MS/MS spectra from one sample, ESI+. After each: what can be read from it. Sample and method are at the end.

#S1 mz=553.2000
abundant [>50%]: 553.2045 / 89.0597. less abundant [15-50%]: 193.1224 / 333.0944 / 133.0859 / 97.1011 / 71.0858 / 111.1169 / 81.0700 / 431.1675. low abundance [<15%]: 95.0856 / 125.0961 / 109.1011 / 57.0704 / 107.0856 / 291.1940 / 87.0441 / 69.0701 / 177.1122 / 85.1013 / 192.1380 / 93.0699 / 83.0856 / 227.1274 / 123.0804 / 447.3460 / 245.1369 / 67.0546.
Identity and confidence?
Fragments with one fitting formula: 111.1169 C8H15+, 109.1011 C8H13+, 107.0856 C8H11+, 97.1011 C7H13+, 95.0856 C7H11+, 93.0699 C7H9+, 89.0597 C4H9O2+, 87.0441 C4H7O2+, 85.1013 C6H13+, 83.0856 C6H11+, 81.0700 C6H9+, 71.0858 C5H11+, 69.0701 C5H9+, 67.0546 C5H7+, 57.0704 C4H9+. Often a marker: 89.0597 (polyethylene glycol unit); isomers are possible. Observed at 4.2 min.

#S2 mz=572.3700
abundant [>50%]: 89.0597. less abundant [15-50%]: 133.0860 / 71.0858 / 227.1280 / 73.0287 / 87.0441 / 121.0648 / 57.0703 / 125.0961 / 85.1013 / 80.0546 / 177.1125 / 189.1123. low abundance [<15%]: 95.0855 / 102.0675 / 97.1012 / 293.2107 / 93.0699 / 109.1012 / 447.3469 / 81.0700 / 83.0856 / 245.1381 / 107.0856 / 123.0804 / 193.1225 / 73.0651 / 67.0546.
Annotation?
Tentative composition C30H55NO7P+. Likely class: Glycerophospholipids. A better scan would help confirm this. (p = 0.86). Observed at 4.2 min.
Peak formulas, by exact mass: 447.3469 C28H47O4+; 293.2107 C18H29O3+; 227.1280 C12H19O4+; 193.1225 C12H17O2+; 189.1123 C9H17O4+; 121.0648 C8H9O+; 109.1012 C8H13+; 107.0856 C8H11+; 97.1012 C7H13+; 95.0855 C7H11+; 93.0699 C7H9+; 87.0441 C4H7O2+; 85.1013 C6H13+; 83.0856 C6H11+; 81.0700 C6H9+; 73.0651 C4H9O+; 73.0287 C3H5O2+; 71.0858 C5H11+; 67.0546 C5H7+; 57.0703 C4H9+

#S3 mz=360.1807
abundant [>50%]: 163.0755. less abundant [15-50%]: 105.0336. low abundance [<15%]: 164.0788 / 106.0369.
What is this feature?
Tentatively Di(propylene glycol) dibenzoate, CC(COCC(C)OC(=O)c1ccccc1)OC(=O)c1ccccc1 (C20H22O5, [M+NH4]+). Likely class: Benzene and substituted derivatives. (p = 0.63). Observed at 4.3 min.
Peak formulas, by exact mass: 163.0755 C10H11O2+; 105.0336 C7H5O+
Possible structures for C20H22O5 [M+NH4]+ (probability): 0.63 Di(propylene glycol) dibenzoate, CC(COCC(C)OC(=O)c1ccccc1)OC(=O)c1ccccc1; 0.14 2-(2-benzoyloxypropoxy)propyl benzoate, CC(COC(=O)c1ccccc1)OCC(C)OC(=O)c1ccccc1; 0.06 2-(1-benzoyloxypropan-2-yloxy)propyl benzoate, CC(COC(=O)c1ccccc1)OC(C)COC(=O)c1ccccc1; 0.04 3-(3-benzoyloxypropoxy)propyl benzoate, O=C(OCCCOCCCOC(=O)c1ccccc1)c1ccccc1; 0.13 not listed

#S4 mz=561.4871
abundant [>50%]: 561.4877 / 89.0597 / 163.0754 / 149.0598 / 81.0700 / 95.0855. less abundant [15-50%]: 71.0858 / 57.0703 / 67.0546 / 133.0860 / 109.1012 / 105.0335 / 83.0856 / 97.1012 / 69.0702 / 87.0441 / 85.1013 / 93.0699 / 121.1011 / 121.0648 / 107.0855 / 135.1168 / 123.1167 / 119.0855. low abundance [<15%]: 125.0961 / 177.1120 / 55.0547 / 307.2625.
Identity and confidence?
Tentative composition C36H65O4+. (p = 0.56). Observed at 4.3 min.
Peak formulas, by exact mass: 561.4877 C36H65O4+ (precursor); 307.2625 C20H35O2+; 163.0754 C10H11O2+; 149.0598 C9H9O2+; 135.1168 C10H15+; 123.1167 C9H15+; 121.0648 C8H9O+; 119.0855 C9H11+; 109.1012 C8H13+; 107.0855 C8H11+; 105.0335 C7H5O+; 97.1012 C7H13+; 95.0855 C7H11+; 93.0699 C7H9+; 87.0441 C4H7O2+; 85.1013 C6H13+; 83.0856 C6H11+; 81.0700 C6H9+; 71.0858 C5H11+; 69.0702 C5H9+; 67.0546 C5H7+; 57.0703 C4H9+; 55.0547 C4H7+

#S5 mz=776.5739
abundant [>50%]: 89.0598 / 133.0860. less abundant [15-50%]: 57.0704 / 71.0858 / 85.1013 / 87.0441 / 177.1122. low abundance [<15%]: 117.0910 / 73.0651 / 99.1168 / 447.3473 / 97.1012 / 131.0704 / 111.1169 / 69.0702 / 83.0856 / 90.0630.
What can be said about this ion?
Ion C38H82NO14+, likely [M+NH4]+ of C38H78O14; structure open. Likely class: Organooxygen compounds. (p = 0.85). Observed at 4.3 min.
Peak formulas, by exact mass: 177.1122 C8H17O4+; 133.0860 C6H13O3+; 131.0704 C6H11O3+; 117.0910 C6H13O2+; 111.1169 C8H15+; 99.1168 C7H15+; 97.1012 C7H13+; 89.0598 C4H9O2+; 87.0441 C4H7O2+; 85.1013 C6H13+; 73.0651 C4H9O+; 71.0858 C5H11+; 69.0702 C5H9+; 57.0704 C4H9+
Possible structures for C38H78O14 [M+NH4]+ (probability): 0.30 CCCCCCCCCCCCOCCOCCOCCOCCOCCOCCOCCOCCOCCOCCOCCOCCOCCO; 0.70 not listed

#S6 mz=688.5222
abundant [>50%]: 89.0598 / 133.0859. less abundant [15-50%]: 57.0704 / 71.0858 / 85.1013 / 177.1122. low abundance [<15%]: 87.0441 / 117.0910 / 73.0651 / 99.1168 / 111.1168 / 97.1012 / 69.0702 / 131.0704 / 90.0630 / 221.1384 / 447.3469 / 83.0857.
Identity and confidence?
[M+NH4]+ of C34H70O12; a weak lead is CCCCCCCCCCCCOCCOCCOCCOCCOCCOCCOCCOCCOCCOCCOCCO or something close to it. Likely class: Organooxygen compounds. (p = 0.57). Observed at 4.3 min.
Peak formulas, by exact mass: 177.1122 C8H17O4+; 133.0859 C6H13O3+; 117.0910 C6H13O2+; 111.1168 C8H15+; 99.1168 C7H15+; 97.1012 C7H13+; 89.0598 C4H9O2+; 87.0441 C4H7O2+; 85.1013 C6H13+; 73.0651 C4H9O+; 71.0858 C5H11+; 69.0702 C5H9+; 57.0704 C4H9+
Possible structures for C34H70O12 [M+NH4]+ (probability): 0.57 CCCCCCCCCCCCOCCOCCOCCOCCOCCOCCOCCOCCOCCOCCOCCO; 0.43 not listed

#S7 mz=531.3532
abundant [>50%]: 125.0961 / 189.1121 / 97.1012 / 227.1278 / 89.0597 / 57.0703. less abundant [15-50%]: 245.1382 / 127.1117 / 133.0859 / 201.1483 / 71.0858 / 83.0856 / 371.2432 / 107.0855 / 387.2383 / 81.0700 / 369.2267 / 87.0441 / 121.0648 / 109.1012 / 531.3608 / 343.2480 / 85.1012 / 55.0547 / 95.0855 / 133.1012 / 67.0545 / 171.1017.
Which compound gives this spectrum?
Tentative composition C28H51O9+. Observed at 4.3 min.
Peak formulas, by exact mass: 387.2383 C20H35O7+; 371.2432 C20H35O6+; 369.2267 C20H33O6+; 343.2480 C19H35O5+; 245.1382 C12H21O5+; 227.1278 C12H19O4+; 201.1483 C11H21O3+; 189.1121 C9H17O4+; 171.1017 C9H15O3+; 133.1012 C10H13+; 133.0859 C6H13O3+; 127.1117 C8H15O+; 121.0648 C8H9O+; 109.1012 C8H13+; 107.0855 C8H11+; 97.1012 C7H13+; 95.0855 C7H11+; 89.0597 C4H9O2+; 87.0441 C4H7O2+; 85.1012 C6H13+; 83.0856 C6H11+; 81.0700 C6H9+; 71.0858 C5H11+; 67.0545 C5H7+; 57.0703 C4H9+; 55.0547 C4H7+

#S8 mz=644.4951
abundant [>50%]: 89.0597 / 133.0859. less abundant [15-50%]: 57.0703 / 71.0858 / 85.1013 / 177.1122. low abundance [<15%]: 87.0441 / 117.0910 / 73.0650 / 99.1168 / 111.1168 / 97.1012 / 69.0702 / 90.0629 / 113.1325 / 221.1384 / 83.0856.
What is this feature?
[M+NH4]+ of C32H66O11; a weak lead is CCCCCCCCCCCCOCCOCCOCCOCCOCCOCCOCCOCCOCCOCCO or something close to it. Likely class: Organooxygen compounds. (p = 0.54). Observed at 4.3 min.
Peak formulas, by exact mass: 177.1122 C8H17O4+; 133.0859 C6H13O3+; 117.0910 C6H13O2+; 111.1168 C8H15+; 99.1168 C7H15+; 97.1012 C7H13+; 89.0597 C4H9O2+; 87.0441 C4H7O2+; 85.1013 C6H13+; 73.0650 C4H9O+; 71.0858 C5H11+; 69.0702 C5H9+; 57.0703 C4H9+
Possible structures for C32H66O11 [M+NH4]+ (probability): 0.54 CCCCCCCCCCCCOCCOCCOCCOCCOCCOCCOCCOCCOCCOCCO; 0.46 not listed

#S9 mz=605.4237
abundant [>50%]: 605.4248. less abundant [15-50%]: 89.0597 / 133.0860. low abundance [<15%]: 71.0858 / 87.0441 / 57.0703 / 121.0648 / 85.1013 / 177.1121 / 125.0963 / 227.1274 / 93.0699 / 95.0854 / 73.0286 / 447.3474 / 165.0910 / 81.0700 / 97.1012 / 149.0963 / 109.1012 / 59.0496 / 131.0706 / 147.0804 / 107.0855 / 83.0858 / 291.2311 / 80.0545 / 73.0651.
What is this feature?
Tentative composition C30H62NaO10+. Another ion of the same compound would help confirm this. (p = 0.53). Observed at 4.4 min.
Peak formulas, by exact mass: 605.4248 C30H62NaO10+ (precursor); 447.3474 C28H47O4+; 227.1274 C12H19O4+; 177.1121 C8H17O4+; 165.0910 C10H13O2+; 149.0963 C10H13O+; 147.0804 C10H11O+; 133.0860 C6H13O3+; 131.0706 C6H11O3+; 121.0648 C8H9O+; 109.1012 C8H13+; 107.0855 C8H11+; 97.1012 C7H13+; 95.0854 C7H11+; 93.0699 C7H9+; 89.0597 C4H9O2+; 87.0441 C4H7O2+; 85.1013 C6H13+; 83.0858 C6H11+; 81.0700 C6H9+; 73.0651 C4H9O+; 73.0286 C3H5O2+; 71.0858 C5H11+; 59.0496 C3H7O+; 57.0703 C4H9+

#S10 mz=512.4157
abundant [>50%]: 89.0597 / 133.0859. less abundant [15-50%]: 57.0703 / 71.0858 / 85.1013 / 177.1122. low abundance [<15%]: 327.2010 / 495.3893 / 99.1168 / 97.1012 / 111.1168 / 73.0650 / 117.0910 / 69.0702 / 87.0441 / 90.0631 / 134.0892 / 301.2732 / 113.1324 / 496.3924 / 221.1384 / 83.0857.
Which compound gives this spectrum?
[M+NH4]+ of C26H54O8; a weak lead is Dodecylheptaglycol, CCCCCCCCCCCCOCCOCCOCCOCCOCCOCCOCCO or something close to it. Likely class: Organooxygen compounds. (p = 0.54). Observed at 4.4 min.
Peak formulas, by exact mass: 495.3893 C26H55O8+; 327.2010 C14H31O8+; 177.1122 C8H17O4+; 133.0859 C6H13O3+; 117.0910 C6H13O2+; 111.1168 C8H15+; 99.1168 C7H15+; 97.1012 C7H13+; 89.0597 C4H9O2+; 87.0441 C4H7O2+; 85.1013 C6H13+; 73.0650 C4H9O+; 71.0858 C5H11+; 69.0702 C5H9+; 57.0703 C4H9+
Possible structures for C26H54O8 [M+NH4]+ (probability): 0.54 Dodecylheptaglycol, CCCCCCCCCCCCOCCOCCOCCOCCOCCOCCOCCO; 0.46 not listed

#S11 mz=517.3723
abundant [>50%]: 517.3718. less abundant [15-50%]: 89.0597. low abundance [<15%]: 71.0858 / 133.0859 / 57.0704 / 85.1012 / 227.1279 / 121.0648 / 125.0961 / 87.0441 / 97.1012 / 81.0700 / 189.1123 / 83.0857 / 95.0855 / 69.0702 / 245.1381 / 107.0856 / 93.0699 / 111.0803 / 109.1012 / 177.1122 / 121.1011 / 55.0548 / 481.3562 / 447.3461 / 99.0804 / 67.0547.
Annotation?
Tentative composition C28H53O8+. Observed at 4.4 min.
Peak formulas, by exact mass: 517.3718 C28H53O8+ (precursor); 245.1381 C12H21O5+; 227.1279 C12H19O4+; 189.1123 C9H17O4+; 121.0648 C8H9O+; 111.0803 C7H11O+; 109.1012 C8H13+; 107.0856 C8H11+; 99.0804 C6H11O+; 97.1012 C7H13+; 95.0855 C7H11+; 93.0699 C7H9+; 87.0441 C4H7O2+; 85.1012 C6H13+; 83.0857 C6H11+; 81.0700 C6H9+; 71.0858 C5H11+; 69.0702 C5H9+; 67.0547 C5H7+; 57.0704 C4H9+; 55.0548 C4H7+

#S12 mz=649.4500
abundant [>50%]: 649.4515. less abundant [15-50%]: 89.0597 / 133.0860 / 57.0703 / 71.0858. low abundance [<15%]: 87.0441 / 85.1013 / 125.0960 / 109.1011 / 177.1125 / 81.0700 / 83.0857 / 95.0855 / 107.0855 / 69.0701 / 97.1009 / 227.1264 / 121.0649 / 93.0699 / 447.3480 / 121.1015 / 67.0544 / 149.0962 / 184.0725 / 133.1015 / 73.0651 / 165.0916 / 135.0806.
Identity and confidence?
Ranked ion formulas (unconfirmed): C34H65O11+ (score 0.11, explains 96%). Fragments with one fitting formula: 133.1015 C10H13+, 109.1011 C8H13+, 107.0855 C8H11+, 97.1009 C7H13+, 95.0855 C7H11+, 93.0699 C7H9+, 89.0597 C4H9O2+, 87.0441 C4H7O2+, 85.1013 C6H13+, 83.0857 C6H11+, 81.0700 C6H9+, 71.0858 C5H11+, 69.0701 C5H9+, 67.0544 C5H7+, 57.0703 C4H9+. Often a marker: 89.0597 (polyethylene glycol unit); isomers are possible. Observed at 4.4 min.

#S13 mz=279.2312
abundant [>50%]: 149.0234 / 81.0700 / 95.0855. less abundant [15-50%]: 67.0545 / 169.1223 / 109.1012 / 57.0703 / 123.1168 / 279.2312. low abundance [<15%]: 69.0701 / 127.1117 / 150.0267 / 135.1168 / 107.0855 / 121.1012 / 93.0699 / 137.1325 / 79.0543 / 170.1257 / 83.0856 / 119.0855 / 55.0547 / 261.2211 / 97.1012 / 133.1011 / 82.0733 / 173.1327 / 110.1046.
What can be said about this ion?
Composition C18H31O2+; not identified further. Likely class: Fatty Acyls. (p = 1.00). Observed at 4.4 min.
Peak formulas, by exact mass: 279.2312 C18H31O2+ (precursor); 169.1223 C10H17O2+; 137.1325 C10H17+; 135.1168 C10H15+; 127.1117 C8H15O+; 123.1168 C9H15+; 119.0855 C9H11+; 109.1012 C8H13+; 107.0855 C8H11+; 95.0855 C7H11+; 93.0699 C7H9+; 83.0856 C6H11+; 81.0700 C6H9+; 79.0543 C6H7+; 69.0701 C5H9+; 67.0545 C5H7+; 57.0703 C4H9+; 55.0547 C4H7+

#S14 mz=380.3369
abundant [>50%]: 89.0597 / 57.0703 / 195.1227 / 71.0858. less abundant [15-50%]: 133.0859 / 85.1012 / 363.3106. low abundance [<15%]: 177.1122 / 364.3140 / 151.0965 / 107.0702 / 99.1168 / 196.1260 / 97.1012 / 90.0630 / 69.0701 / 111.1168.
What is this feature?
[M+NH4]+ of C20H42O5; probably 3,6,9,12-Tetraoxatetracosan-1-ol, CCCCCCCCCCCCOCCOCCOCCOCCO or a near isomer. Likely class: Organooxygen compounds. (p = 0.79). Observed at 4.4 min.
Peak formulas, by exact mass: 363.3106 C20H43O5+; 195.1227 C8H19O5+; 151.0965 C6H15O4+; 107.0702 C4H11O3+; 99.1168 C7H15+; 97.1012 C7H13+; 85.1012 C6H13+; 71.0858 C5H11+; 57.0703 C4H9+
Possible structures for C20H42O5 [M+NH4]+ (probability): 0.79 3,6,9,12-Tetraoxatetracosan-1-ol, CCCCCCCCCCCCOCCOCCOCCOCCO; 0.05 2-[2-[2-[2-(5-methylundecoxy)ethoxy]ethoxy]ethoxy]ethanol, CCCCCCC(C)CCCCOCCOCCOCCOCCO; 0.16 not listed

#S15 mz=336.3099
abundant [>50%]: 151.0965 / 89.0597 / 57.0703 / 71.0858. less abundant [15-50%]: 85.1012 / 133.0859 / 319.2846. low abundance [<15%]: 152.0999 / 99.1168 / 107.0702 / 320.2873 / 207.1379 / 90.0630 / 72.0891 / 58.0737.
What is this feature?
[M+NH4]+ of C18H38O4; probably Triethylene Glycol Monododecyl Ether, CCCCCCCCCCCCOCCOCCOCCO or a near isomer. Likely class: Organooxygen compounds. (p = 0.79). Observed at 4.4 min.
Peak formulas, by exact mass: 319.2846 C18H39O4+; 151.0965 C6H15O4+; 107.0702 C4H11O3+; 99.1168 C7H15+; 85.1012 C6H13+; 71.0858 C5H11+; 57.0703 C4H9+
Possible structures for C18H38O4 [M+NH4]+ (probability): 0.79 Triethylene Glycol Monododecyl Ether, CCCCCCCCCCCCOCCOCCOCCO; 0.03 2-[2-[2-(10-methylundecoxy)ethoxy]ethoxy]ethanol, CC(C)CCCCCCCCCOCCOCCOCCO; 0.18 not listed

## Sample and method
Organism or sample type: Homo sapiens
Mass spectrometer: Q Exactive
Time: day 5
Extract: ethanol-water (9:1)
Material: oral cavity swab
Method: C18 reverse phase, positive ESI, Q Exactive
